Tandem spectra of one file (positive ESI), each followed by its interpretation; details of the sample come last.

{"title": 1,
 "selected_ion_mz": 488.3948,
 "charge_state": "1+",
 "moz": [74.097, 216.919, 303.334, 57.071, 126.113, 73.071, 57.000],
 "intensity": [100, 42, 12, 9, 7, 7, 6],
 "annotation": ["C4H12N+", "", "", "C4H9+", "", "", ""]}
Tentative composition C27H54NO6+. Estimated probability 0.82. Retention time: 10.9 min.

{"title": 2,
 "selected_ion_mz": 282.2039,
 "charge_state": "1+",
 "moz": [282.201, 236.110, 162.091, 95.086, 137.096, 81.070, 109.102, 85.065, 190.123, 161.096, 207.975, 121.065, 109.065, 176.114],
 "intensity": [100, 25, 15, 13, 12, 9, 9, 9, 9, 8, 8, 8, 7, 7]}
By mass alone: 85.065 C5H9O+, 81.070 C6H9+. Retention time: 7.9 min.

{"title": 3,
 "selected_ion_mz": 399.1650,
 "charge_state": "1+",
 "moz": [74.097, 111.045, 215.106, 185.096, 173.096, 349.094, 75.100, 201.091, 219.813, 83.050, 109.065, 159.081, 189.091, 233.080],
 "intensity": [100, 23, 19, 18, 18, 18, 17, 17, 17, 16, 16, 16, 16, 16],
 "annotation": ["", "C6H7O2+", "C14H15O2+", "C13H13O+", "C12H13O+", "", "", "C13H13O2+", "", "C5H7O+", "C7H9O+", "C11H11O+", "C12H13O2+", ""]}
Tentative composition C19H27O9+. Estimated probability 0.57. Retention time: 4.3 min.

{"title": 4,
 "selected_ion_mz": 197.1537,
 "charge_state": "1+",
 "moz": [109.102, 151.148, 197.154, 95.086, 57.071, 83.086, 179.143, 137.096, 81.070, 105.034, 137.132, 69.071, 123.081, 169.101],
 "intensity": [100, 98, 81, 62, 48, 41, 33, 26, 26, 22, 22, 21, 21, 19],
 "annotation": ["C8H13+", "C11H19+", "C12H21O2+ precursor", "C7H11+", "C4H9+", "C6H11+", "C12H19O+", "C9H13O+", "C6H9+", "", "C10H17+", "C5H9+", "C8H11O+", ""]}
Ion C12H21O2+, likely [M+H]+ of C12H20O2; structure open. Estimated probability 0.79. Retention time: 9.6 min.

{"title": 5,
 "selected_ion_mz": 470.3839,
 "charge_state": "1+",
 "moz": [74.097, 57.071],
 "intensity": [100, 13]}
Tentative formulas, best first: C27H52NO5+ (score 0.69, explains 63%). If right, neutral C27H51NO5, [M+H]+. Assuming C27H52NO5+: peaks explained: 74.097 C4H12N+, 57.071 C4H9+. Retention time: 10.4 min.

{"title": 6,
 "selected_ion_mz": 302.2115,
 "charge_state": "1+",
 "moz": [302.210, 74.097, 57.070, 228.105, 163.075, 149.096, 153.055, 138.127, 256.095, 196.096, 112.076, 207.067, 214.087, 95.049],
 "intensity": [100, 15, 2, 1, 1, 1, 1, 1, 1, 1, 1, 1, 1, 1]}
Tentative formulas, best first: C19H28NO2+ (score 0.75, explains 47%). If right, neutral C19H27NO2, [M+H]+. Assuming C19H28NO2+: fragments: 163.075 C10H11O2+, 149.096 C10H13O+, 138.127 C9H16N+, 112.076 C6H10NO+, 95.049 C6H7O+, 74.097 C4H12N+, 57.070 C4H9+. Retention time: 3.0 min.

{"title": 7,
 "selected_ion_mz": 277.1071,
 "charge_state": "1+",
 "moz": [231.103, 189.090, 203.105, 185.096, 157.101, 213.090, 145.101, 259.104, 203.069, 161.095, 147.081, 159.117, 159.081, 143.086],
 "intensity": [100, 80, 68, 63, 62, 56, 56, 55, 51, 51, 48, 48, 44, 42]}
Mass differences fit CH2O2 to 231.103. By mass alone: 159.117 C12H15+, 159.081 C11H11O+, 145.101 C11H13+, 143.086 C11H11+. Retention time: 2.9 min.

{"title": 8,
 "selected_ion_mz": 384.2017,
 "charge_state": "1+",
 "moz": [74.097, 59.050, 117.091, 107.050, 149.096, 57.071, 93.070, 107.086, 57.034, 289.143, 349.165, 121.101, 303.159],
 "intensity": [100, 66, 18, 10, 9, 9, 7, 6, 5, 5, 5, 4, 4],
 "annotation": ["C4H12N+", "C3H7O+", "C6H13O2+", "C7H7O+", "C10H13O+", "C4H9+", "C7H9+", "C8H11+", "C3H5O+", "", "C19H25O6+", "C9H13+", "C18H23O4+"]}
Tentative composition C19H30NO7+. Estimated probability 0.85. Retention time: 5.4 min.

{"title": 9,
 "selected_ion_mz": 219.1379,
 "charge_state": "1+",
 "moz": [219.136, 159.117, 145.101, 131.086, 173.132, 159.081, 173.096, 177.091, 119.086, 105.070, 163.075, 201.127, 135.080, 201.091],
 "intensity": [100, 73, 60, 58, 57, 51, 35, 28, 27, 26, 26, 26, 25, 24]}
Mass differences fit C3H6 to 177.091, CH2O2 to 173.132, C2H6O to 173.096, C2H4O2 to 159.117. Tentative formulas, best first: C14H19O2+ (score 0.93, explains 73%). Assuming C14H19O2+: main product ions: 201.127 C14H17O+, 177.091 C11H13O2+, 173.132 C13H17+, 173.096 C12H13O+, 163.075 C10H11O2+, 159.117 C12H15+, 159.081 C11H11O+, 145.101 C11H13+, 135.080 C9H11O+, 131.086 C10H11+, 119.086 C9H11+, 105.070 C8H9+. Retention time: 7.2 min.

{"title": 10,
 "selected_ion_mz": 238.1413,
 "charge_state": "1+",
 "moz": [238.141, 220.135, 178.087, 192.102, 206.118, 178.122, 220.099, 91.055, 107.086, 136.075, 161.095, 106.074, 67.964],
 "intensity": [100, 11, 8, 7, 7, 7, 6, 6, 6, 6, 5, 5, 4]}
Ion formula C11H21NNaO3+; adduct and structure open. This ion alone may not settle the call. Retention time: 5.2 min.

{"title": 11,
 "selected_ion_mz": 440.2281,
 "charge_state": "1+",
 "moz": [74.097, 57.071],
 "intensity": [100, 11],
 "annotation": ["", "C4H9+"]}
Tentative composition C22H34NO8+. Estimated probability 0.82. Retention time: 6.0 min.

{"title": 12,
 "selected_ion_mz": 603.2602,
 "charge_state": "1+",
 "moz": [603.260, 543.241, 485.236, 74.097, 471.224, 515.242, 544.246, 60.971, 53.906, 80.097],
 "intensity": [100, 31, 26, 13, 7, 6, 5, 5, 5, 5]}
Mass differences fit C2H4O2 to 543.241. By mass alone: 74.097 C4H12N+. Retention time: 11.4 min.

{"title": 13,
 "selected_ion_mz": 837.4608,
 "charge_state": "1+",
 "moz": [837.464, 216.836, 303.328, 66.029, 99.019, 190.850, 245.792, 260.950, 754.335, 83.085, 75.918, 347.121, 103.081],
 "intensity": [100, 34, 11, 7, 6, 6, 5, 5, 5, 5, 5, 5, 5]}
Tentative composition C42H70NaO15+. This ion alone may not settle the call. Retention time: 9.2 min.

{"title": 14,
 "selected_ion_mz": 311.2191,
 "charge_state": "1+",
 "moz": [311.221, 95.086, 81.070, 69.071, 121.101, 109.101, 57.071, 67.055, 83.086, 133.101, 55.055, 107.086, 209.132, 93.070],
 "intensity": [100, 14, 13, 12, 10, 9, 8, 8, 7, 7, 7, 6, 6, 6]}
By mass alone: 109.101 C8H13+, 107.086 C8H11+, 95.086 C7H11+, 93.070 C7H9+, 81.070 C6H9+, 67.055 C5H7+. Retention time: 10.3 min.

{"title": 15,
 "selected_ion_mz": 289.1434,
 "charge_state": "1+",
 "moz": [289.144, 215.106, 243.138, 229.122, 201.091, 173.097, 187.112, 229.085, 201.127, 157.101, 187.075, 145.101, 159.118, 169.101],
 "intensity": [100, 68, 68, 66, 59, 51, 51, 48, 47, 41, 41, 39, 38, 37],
 "annotation": ["C17H21O4+ precursor", "", "C16H19O2+", "C15H17O2+", "C13H13O2+", "C12H13O+", "C13H15O+", "", "C14H17O+", "C12H13+", "C12H11O2+", "C11H13+", "C12H15+", "C13H13+"]}
Ion formula C17H21O4+; adduct and structure open. Estimated probability 1.00. Retention time: 5.6 min.

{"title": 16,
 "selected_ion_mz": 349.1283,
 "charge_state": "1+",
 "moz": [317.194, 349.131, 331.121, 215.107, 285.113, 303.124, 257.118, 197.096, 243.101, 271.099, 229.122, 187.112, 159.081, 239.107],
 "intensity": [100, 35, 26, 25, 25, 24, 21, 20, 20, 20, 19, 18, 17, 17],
 "annotation": ["", "C18H21O7+ precursor", "", "C14H15O2+", "C17H17O4+", "C17H19O5+", "C16H17O3+", "C14H13O+", "", "", "C15H17O2+", "C13H15O+", "C11H11O+", "C16H15O2+"]}
Ion C18H21O7+, likely [M+H]+ of C18H20O7; structure open. Estimated probability 0.94. Retention time: 3.8 min.

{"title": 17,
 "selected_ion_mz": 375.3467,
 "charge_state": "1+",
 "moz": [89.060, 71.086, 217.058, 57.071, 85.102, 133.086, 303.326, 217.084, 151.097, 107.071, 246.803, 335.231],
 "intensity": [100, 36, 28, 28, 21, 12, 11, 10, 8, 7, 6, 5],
 "annotation": ["", "C5H11+", "", "C4H9+", "C6H13+", "", "", "", "C6H15O4+", "C4H11O3+", "", ""]}
Tentatively 1-[2-[2-(2-butoxyethoxy)ethoxy]ethoxy]dodecane, CCCCCCCCCCCCOCCOCCOCCOCCCC or a related isomer (C22H46O4, [M+H]+). Likely class: Organooxygen compounds. Estimated probability 0.59. Retention time: 11.4 min.
Ranked candidates for C22H46O4 [M+H]+: 1-[2-[2-(2-butoxyethoxy)ethoxy]ethoxy]dodecane, CCCCCCCCCCCCOCCOCCOCCOCCCC (0.59); 2-[2-(2-hexadecoxyethoxy)ethoxy]ethanol, CCCCCCCCCCCCCCCCOCCOCCOCCO (0.09); other (0.32)

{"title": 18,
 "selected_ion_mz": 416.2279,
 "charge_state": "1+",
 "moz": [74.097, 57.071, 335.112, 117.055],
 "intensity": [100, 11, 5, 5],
 "annotation": ["", "C4H9+", "", "C5H9O3+"]}
Tentative composition C20H34NO8+. This spectrum alone may not be enough to confirm it. Estimated probability 0.50. Retention time: 3.6 min.

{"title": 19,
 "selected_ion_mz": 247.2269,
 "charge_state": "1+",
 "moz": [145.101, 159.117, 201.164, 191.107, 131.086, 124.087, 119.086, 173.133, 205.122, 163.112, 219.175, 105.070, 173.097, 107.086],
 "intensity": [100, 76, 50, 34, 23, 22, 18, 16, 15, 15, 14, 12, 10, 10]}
Ion C14H31O3+, likely [M+H]+ of C14H30O3; structure open. Some main peaks are unassigned, so the spectrum may be mixed. Retention time: 10.0 min.

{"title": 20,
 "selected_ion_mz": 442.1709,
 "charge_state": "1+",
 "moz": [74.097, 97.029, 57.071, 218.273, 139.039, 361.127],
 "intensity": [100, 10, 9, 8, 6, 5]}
By mass alone: 97.029 C5H5O2+, 74.097 C4H12N+. Retention time: 3.7 min.

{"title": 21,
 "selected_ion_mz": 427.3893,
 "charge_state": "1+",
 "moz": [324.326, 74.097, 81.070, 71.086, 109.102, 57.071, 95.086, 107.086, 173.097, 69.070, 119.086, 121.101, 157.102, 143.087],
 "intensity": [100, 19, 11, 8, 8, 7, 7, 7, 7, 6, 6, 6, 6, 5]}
Ion formula C25H51N2O3+; adduct and structure open. Retention time: 10.1 min.

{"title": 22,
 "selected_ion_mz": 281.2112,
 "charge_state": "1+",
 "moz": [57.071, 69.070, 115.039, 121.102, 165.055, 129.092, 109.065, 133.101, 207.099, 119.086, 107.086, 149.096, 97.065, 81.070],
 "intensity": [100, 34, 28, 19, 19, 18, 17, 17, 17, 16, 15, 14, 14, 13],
 "annotation": ["C4H9+", "C5H9+", "C5H7O3+", "C9H13+", "", "C7H13O2+", "C7H9O+", "C10H13+", "", "C9H11+", "C8H11+", "C10H13O+", "C6H9O+", "C6H9+"]}
Ion C17H29O3+, likely [M+H]+ of C17H28O3; structure open. Estimated probability 0.83. Retention time: 9.4 min.

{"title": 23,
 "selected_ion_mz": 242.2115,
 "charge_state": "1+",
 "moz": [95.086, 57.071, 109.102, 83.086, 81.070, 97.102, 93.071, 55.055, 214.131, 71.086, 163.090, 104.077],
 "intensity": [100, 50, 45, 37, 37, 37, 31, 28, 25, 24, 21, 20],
 "annotation": ["C7H11+", "C4H9+", "C8H13+", "C6H11+", "C6H9+", "C7H13+", "C7H9+", "C4H7+", "", "C5H11+", "", ""]}
Ion C14H28NO2+, likely [M+NH4]+ of C14H24O2; structure open. Likely class: Fatty Acyls. Estimated probability 0.72. Retention time: 9.4 min.

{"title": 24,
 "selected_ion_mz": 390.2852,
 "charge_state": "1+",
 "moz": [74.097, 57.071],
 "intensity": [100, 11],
 "annotation": ["C4H12N+", "C4H9+"]}
Tentative composition C20H40NO6+. Estimated probability 0.84. Retention time: 9.6 min.

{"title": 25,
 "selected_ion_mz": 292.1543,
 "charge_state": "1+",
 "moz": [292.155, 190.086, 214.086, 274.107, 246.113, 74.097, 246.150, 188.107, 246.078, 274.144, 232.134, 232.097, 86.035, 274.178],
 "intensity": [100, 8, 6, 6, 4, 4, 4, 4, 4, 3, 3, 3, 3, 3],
 "annotation": ["C16H22NO4+ precursor", "", "C13H12NO2+", "", "C14H16NO3+", "C4H12N+", "C15H20NO2+", "C12H14NO+", "", "C16H20NO3+", "C14H18NO2+", "C13H14NO3+", "", ""]}
Ion formula C16H22NO4+; adduct and structure open. Estimated probability 0.99. Retention time: 2.8 min.

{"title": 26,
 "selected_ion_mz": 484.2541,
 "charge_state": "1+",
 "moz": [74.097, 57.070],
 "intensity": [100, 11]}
By mass alone: 74.097 C4H12N+, 57.070 C4H9+. Retention time: 7.2 min.

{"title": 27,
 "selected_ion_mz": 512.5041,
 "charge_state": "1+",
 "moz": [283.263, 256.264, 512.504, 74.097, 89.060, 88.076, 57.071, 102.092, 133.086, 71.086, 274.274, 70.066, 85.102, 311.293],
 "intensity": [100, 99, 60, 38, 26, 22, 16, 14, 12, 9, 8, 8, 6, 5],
 "annotation": ["C18H35O2+", "C16H34NO+", "C32H66NO3+ precursor", "C4H12N+", "", "C4H10NO+", "C4H9+", "C5H12NO+", "", "C5H11+", "", "C4H8N+", "C6H13+", ""]}
Ion formula C32H66NO3+; adduct and structure open. A better scan would help confirm this. Estimated probability 0.96. Retention time: 10.7 min.

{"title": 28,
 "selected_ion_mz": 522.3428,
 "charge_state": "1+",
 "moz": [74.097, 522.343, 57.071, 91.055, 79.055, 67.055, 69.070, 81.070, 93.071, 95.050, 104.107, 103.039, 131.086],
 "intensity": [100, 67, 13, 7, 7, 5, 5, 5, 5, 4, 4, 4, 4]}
Tentative formulas, best first: C29H48NO7+ (score 0.78, explains 63%). Assuming C29H48NO7+: peaks explained: 131.086 C10H11+, 104.107 C5H14NO+, 103.039 C4H7O3+, 95.050 C6H7O+, 93.071 C7H9+, 91.055 C7H7+, 81.070 C6H9+, 79.055 C6H7+, 74.097 C4H12N+, 69.070 C5H9+, 67.055 C5H7+, 57.071 C4H9+. Retention time: 8.6 min.

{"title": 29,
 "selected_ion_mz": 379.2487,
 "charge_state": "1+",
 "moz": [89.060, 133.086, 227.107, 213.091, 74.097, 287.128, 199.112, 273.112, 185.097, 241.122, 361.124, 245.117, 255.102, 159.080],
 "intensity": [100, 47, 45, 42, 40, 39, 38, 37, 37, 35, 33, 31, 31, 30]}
By mass alone: 159.080 C11H11O+, 133.086 C6H13O3+, 89.060 C4H9O2+, 74.097 C4H12N+. Retention time: 4.3 min.

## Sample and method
Source given for the study: environmental samples
MS platform: Q Exactive HF
Preparation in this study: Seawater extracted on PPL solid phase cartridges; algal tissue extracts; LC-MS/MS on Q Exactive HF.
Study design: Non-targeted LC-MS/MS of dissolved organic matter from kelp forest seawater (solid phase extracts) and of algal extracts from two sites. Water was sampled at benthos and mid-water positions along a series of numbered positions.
Water position: Mid_water
Setting: kelp forest site 2
Material: seawater dissolved organic matter
Extract: PPL solid phase extraction
Dataset: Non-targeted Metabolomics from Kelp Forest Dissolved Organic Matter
